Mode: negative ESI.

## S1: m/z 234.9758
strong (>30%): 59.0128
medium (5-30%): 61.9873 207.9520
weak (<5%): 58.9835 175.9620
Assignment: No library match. Formula candidates: C6H4ClN2O6- (74% of fragment height). Retention 7.5 min. Energy setting: 30.

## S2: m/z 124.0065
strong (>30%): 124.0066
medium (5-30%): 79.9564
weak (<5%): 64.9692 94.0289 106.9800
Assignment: Likely inorganic or metal-containing ion. Retention 15.9 min. Energy setting: 30.

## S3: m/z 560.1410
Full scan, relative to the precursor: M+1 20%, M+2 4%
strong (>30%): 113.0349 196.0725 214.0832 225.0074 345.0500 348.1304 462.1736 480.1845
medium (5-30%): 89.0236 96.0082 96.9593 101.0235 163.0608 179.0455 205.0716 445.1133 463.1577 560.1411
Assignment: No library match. Formula: undetermined. Retention 11.2 min. Energy setting: 30.

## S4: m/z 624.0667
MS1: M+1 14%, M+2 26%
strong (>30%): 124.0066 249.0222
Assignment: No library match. Formula candidates: C25H22NO16S- (82% of fragment height). Top candidate: [M-H]- of C25H23NO16S. Assuming C25H22NO16S-: assigned ions: 249.0222 C12H9O4S-, 124.0066 C2H6NO3S-. Retention 10.1 min. Energy setting: 30.

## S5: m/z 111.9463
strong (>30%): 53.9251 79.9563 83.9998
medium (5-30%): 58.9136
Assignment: Likely inorganic or metal-containing ion. Retention 20.6 min. Energy setting: 30.

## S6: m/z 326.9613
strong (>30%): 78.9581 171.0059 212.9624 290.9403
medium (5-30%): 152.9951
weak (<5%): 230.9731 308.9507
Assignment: Likely inorganic or metal-containing ion. Retention 11.2 min. Energy setting: 30.

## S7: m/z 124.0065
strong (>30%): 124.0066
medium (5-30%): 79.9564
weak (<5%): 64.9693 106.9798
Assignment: Likely inorganic or metal-containing ion. Retention 13.6 min. Energy setting: 30.

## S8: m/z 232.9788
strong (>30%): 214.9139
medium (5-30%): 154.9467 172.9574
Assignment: Likely inorganic or metal-containing ion. The spectrum may be mixed. Retention 21.0 min. Energy setting: 30.

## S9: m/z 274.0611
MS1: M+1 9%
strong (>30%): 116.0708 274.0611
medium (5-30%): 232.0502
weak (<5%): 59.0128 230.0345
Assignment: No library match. Formula candidates: C7H18NO6P2- (100% of fragment height). Top candidate: [M-H]- of C7H19NO6P2. Assuming C7H18NO6P2-: assigned ions: 232.0502 C5H16NO5P2-, 230.0345 C5H14NO5P2-, 116.0708 C5H10NO2-, 59.0128 C2H3O2-. Retention 9.2 min. Energy setting: 30.

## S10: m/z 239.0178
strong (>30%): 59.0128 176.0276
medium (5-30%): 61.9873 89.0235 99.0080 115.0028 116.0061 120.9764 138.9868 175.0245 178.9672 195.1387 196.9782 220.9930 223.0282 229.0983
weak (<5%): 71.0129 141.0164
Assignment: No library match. Formula: undetermined. The spectrum may be mixed. Retention 9.8 min. Energy setting: 30.

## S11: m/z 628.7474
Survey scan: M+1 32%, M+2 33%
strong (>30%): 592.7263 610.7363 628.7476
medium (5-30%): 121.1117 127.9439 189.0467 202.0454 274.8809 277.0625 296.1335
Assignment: Likely inorganic or metal-containing ion. Retention 20.9 min. Energy setting: 30.

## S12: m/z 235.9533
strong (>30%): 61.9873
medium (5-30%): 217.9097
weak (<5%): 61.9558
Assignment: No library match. Formula candidates: C7H4Cl2NO4- (67% of fragment height). Retention 17.4 min. Energy setting: 30.

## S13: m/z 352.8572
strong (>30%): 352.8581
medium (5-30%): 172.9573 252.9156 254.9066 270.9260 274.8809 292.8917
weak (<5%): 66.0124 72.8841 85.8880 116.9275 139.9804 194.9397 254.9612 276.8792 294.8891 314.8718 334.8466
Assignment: Likely inorganic or metal-containing ion. Retention 18.2 min. Energy setting: 30.

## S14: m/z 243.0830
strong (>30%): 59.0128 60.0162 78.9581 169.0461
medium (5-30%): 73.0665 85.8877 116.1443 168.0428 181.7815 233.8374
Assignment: Tentative composition C7H17NO6P-. What was isolated is the M+1 isotope of that ion. Retention 14.4 min. Energy setting: 30.

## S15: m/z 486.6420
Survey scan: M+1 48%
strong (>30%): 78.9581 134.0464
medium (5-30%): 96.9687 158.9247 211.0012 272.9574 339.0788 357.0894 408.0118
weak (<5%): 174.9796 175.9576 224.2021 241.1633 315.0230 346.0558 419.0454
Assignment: Likely multiply charged ion. Another ion of the same compound would help confirm this. Retention 9.9 min. Energy setting: 30.

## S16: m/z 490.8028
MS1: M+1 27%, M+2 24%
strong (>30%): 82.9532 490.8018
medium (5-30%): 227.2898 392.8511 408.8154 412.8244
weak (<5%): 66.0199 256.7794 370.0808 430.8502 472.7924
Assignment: Likely inorganic or metal-containing ion. Retention 19.3 min. Energy setting: 30.

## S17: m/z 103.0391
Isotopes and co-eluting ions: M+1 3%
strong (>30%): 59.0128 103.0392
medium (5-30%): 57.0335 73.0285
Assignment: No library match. Formula: undetermined. Losses from the precursor: CH2O2 to 57.0335. Retention 9.5 min. Energy setting: 30.

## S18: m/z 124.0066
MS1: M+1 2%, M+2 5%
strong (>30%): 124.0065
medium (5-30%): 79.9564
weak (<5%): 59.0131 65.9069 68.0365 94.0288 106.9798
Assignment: [M-H]- of C2H7NO3S; probably Taurine, NCCS(=O)(=O)O or a near isomer. Likely class: Organic sulfonic acids and derivatives. Retention 19.1 min. Energy setting: 30.
Annotated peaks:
59.0131 C2H3O2- (H3NOS lost)
106.9798 C2H3O3S- (NH3 lost)
124.0065 C2H6NO3S- precursor
Possible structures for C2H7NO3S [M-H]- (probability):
Taurine, NCCS(=O)(=O)O (0.46)
something else (0.54)

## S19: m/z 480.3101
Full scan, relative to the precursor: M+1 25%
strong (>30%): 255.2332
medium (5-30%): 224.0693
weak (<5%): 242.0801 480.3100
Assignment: C23H47NO7P-; most likely C23H48NO7P as [M-H]-. No structure assigned. Likely class: Glycerophospholipids. Retention 8.1 min. Energy setting: 30.
Annotated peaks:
224.0693 C7H15NO5P-
255.2332 C16H31O2-
480.3100 C23H47NO7P- precursor
Possible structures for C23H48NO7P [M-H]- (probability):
CCCCCCCCCCCCCCCC(=O)OCC(O)COP(=O)(O)OCCN(C)C (0.30)
something else (0.70)

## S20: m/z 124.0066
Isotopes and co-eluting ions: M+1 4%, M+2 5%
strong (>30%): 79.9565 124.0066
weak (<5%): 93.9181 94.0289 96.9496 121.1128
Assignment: Likely inorganic or metal-containing ion. Retention 18.0 min. Energy setting: 30.

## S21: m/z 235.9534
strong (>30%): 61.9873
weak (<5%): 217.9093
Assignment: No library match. Formula candidates: C7H4Cl2NO4- (71% of fragment height). Retention 16.6 min. Energy setting: 30.

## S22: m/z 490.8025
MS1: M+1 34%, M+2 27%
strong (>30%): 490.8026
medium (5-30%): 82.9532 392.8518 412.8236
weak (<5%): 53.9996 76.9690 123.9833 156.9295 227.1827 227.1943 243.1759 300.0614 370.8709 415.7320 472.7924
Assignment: Likely inorganic or metal-containing ion. Retention 14.2 min. Energy setting: 30.

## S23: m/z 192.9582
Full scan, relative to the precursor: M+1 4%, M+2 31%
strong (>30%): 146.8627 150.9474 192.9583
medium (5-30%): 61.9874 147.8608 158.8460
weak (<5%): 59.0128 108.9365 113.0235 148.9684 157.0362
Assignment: Likely inorganic or metal-containing ion. Retention 8.0 min. Energy setting: 30.

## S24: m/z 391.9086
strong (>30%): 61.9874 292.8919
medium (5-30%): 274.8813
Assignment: Likely inorganic or metal-containing ion. Retention 13.5 min. Energy setting: 30.

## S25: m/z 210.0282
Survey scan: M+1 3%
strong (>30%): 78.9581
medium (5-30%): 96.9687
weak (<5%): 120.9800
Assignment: [M-H]- of C4H10N3O5P, probably Phosphocreatine, CN(CC(=O)O)C(=N)NP(=O)(O)O. Likely class: Carboxylic acids and derivatives. Retention 11.6 min. Energy setting: 30.
Annotated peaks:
78.9581 O3P- metaphosphate
96.9687 H2O4P- dihydrogen phosphate
Possible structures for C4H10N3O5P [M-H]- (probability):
Phosphocreatine, CN(CC(=O)O)C(=N)NP(=O)(O)O (0.75)
something else (0.25)

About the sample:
Species: Mus musculus
Instrument: Thermo Q Exactive HF-X Orbitrap
Study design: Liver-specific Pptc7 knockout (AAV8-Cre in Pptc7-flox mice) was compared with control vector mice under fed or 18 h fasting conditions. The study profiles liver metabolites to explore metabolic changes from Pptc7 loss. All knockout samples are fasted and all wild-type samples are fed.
Sample: method: HILIC negative mode; material: Liver; treatment: fasting 18 h; genotype: hepatic Pptc7 knockout; extract: acetonitrile/methanol/water 4/4/2
Title: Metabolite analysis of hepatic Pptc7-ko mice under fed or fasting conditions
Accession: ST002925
